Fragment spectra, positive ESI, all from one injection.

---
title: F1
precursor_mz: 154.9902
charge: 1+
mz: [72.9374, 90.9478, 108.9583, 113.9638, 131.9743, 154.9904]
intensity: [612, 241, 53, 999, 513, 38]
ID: Likely inorganic or metal-containing ion. Observed at 5.8 min.

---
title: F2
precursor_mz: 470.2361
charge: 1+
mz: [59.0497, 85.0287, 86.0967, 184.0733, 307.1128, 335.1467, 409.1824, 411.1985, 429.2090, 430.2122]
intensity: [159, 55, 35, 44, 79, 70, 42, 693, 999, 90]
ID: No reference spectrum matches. Formula candidates: C21H37NNaO9+ 0.51. The first would be C21H37NO9 as [M+Na]+. If C21H37NNaO9+: assigned ions: 429.2090 C19H34NaO9+, 411.1985 C19H32NaO8+, 409.1824 C19H30NaO8+, 335.1467 C16H24NaO6+, 85.0287 C4H5O2+, 59.0497 C3H7O+. Observed at 5.8 min.

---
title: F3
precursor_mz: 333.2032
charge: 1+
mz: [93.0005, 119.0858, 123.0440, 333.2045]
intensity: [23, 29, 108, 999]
assignment: [null, "C9H11+", "C7H7O2+", "precursor"]
ID: Tentative composition C18H30NaO4+. Observed at 5.8 min.
Candidates for C18H30O4 [M+Na]+, with the chance of each: 10-(2-methylprop-2-enoyloxy)decyl 2-methylprop-2-enoate, C=C(C)C(=O)OCCCCCCCCCCOC(=O)C(=C)C 23%; none of these 77%

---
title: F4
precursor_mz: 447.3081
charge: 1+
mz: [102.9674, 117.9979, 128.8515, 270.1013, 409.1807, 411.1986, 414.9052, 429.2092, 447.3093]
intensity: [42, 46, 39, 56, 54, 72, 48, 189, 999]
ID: Tentative composition C25H44NaO5+. Another ion of the same compound would help confirm this. Observed at 5.9 min.

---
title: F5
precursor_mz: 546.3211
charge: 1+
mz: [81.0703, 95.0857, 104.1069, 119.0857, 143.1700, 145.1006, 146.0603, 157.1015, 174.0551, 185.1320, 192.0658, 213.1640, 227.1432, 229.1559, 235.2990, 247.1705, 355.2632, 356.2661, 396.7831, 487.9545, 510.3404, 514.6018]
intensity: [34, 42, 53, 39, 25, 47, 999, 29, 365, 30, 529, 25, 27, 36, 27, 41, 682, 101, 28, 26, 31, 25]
assignment: [null, "C7H11+", "C5H14NO+", null, null, "C11H13+", "C9H8NO+", null, "C10H8NO2+", null, "C10H10NO3+", null, null, null, null, "C16H23O2+", "C24H35O2+", null, null, null, null, null]
ID: Tentative composition C34H44NO5+. Another ion of the same compound would help confirm this. Observed at 5.9 min.

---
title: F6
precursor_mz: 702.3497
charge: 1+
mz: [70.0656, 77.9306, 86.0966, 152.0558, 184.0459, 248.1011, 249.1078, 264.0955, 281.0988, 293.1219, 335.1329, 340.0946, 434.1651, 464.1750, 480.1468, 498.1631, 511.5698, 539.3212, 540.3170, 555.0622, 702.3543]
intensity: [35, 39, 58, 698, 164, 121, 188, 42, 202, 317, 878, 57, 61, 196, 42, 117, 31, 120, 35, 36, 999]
assignment: [null, null, "C5H12N+", "C4H10NO5+", null, "C10H15N3NaO3+", "C9H17N2O6+", "C10H15N3NaO4+", null, null, null, null, null, null, null, "C18H29N5NaO8S+", null, null, null, null, "precursor"]
ID: C33H53N5NaO8S+; most likely C33H53N5O8S as [M+Na]+. No structure assigned. Observed at 5.9 min.

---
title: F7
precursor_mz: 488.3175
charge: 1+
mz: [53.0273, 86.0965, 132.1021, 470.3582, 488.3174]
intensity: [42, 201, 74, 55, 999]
assignment: [null, "C5H12N+", "C6H14NO2+", null, "precursor"]
ID: [M+Na]+ of C27H47NO3S; a weak lead is CSCCNC(=O)CCC(C)C1CCC2C3CCC4CC(O)CCC4(C)C3CC(O)C12C or something close to it. Likely class: Steroids and steroid derivatives. Another ion of the same compound would help confirm this. Observed at 5.9 min.

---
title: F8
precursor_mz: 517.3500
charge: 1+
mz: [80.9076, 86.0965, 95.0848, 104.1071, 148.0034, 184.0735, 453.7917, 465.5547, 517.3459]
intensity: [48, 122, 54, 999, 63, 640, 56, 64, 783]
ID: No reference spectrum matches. Formula: undetermined. Fragments with one fitting formula: 104.1071 C5H14NO+, 95.0848 C7H11+, 86.0965 C5H12N+. Often a marker: 104.1071 (choline); isomers are possible. Observed at 5.9 min.

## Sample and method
Species: Mus musculus
MS platform: Q Exactive
This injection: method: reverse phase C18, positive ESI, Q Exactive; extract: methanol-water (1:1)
Title: ABX 3D Mouse Plates 1-16
Keywords: 3DMouse
